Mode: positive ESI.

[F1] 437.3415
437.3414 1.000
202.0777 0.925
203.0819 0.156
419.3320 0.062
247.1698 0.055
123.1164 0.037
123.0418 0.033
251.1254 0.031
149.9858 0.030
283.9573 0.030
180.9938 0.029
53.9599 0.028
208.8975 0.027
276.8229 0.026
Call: Candidate ion formulas, none certain: C30H45O2+ (48% of fragment height). Under C30H45O2+: fragment formulas: 419.3320 C30H43O+, 247.1698 C16H23O2+. RT = 8.5 min

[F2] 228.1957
202.0777 1.000
95.0855 0.933 [C7H11+]
175.1482 0.815 [C13H19+ (loss of 2 H2O + NH3)]
109.1011 0.673 [C8H13+]
228.1960 0.606 [C13H26NO2+ precursor]
193.1587 0.561 [C13H21O+ (loss of H2O + NH3)]
83.0855 0.424 [C6H11+]
81.0698 0.407 [C6H9+]
97.1011 0.349 [C7H13+]
211.1689 0.283 [C13H23O2+ (loss of NH3)]
133.1013 0.197 [C10H13+ (loss of C3H13NO2)]
67.0542 0.193 [C5H7+]
203.0832 0.193
186.9566 0.164
151.1481 0.161 [C11H19+ (loss of C2H7NO2)]
114.9715 0.154
69.0698 0.149 [C5H9+]
163.9401 0.141
111.0805 0.134 [C7H11O+]
181.9510 0.134
137.0963 0.125
93.0700 0.114 [C7H9+]
Call: The ion is C13H26NO2+. RT = 8.5 min

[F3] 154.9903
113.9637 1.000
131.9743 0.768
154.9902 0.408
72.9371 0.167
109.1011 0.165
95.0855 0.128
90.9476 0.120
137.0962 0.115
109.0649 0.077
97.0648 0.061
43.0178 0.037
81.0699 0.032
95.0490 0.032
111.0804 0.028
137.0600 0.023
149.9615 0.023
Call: Probably not a sample metabolite as such: iron adduct ion, FeC4H7N2O+. RT = 8.5 min

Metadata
MS platform: Orbitrap Exploris 480
Method: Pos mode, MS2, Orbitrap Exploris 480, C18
Run type: blank
Title: DOM Interlab Ring Trial LCMS - Lab 26
MassIVE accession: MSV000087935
